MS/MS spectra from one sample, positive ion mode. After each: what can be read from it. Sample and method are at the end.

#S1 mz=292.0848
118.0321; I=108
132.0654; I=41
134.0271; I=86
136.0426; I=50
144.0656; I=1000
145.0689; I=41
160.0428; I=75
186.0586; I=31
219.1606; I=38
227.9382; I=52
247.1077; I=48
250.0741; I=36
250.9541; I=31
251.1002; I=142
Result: Likely formula C11H17NO6S ([M+H]+, ion C11H18NO6S+). Likely class: Carboxylic acids and derivatives. (p = 0.85). RT = 57 s.
Peak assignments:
118.0321 C4H8NOS+
132.0654 C5H10NO3+
134.0271 C4H8NO2S+
136.0426 C4H10NO2S+
144.0656 C6H10NO3+
160.0428 C6H10NO2S+

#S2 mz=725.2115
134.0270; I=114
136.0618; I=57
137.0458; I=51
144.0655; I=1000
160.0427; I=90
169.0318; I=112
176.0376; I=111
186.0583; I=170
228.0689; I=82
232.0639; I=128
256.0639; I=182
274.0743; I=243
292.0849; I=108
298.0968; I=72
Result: Fragments with one fitting formula: 144.0655 C6H10NO3+, 137.0458 C5H5N4O+, 136.0618 C5H6N5+. No confident formula. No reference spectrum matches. RT = 60 s

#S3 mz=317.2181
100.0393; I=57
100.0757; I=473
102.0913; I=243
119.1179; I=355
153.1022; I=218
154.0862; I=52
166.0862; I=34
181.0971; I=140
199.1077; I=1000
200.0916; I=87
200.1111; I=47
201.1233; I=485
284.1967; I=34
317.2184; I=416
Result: Likely formula C14H28N4O4 ([M+H]+, ion C14H29N4O4+). (p = 0.89). RT = 49 s.
Chance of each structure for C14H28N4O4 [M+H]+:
22% NCCCCCN(O)C(=O)CCC(=O)NCCCCC=NO (in silico)
78% something else
Peak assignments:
100.0393 C4H6NO2+
100.0757 C5H10NO+
102.0913 C5H12NO+
119.1179 C5H15N2O+
153.1022 C8H13N2O+
154.0862 C8H12NO2+
199.1077 C9H15N2O3+
200.0916 C9H14NO4+
201.1233 C9H17N2O3+
317.2184 C14H29N4O4+ (precursor)

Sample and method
Organism or sample type: Streptomyces sp.
Acquired on: Q Exactive
Preparation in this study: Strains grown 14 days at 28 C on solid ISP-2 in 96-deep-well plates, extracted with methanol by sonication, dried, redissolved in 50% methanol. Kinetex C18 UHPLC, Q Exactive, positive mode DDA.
Time: 14 days
Material: culture extract
Medium: ISP-2 agar
Method: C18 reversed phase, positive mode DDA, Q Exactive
Extract: methanol
Dataset: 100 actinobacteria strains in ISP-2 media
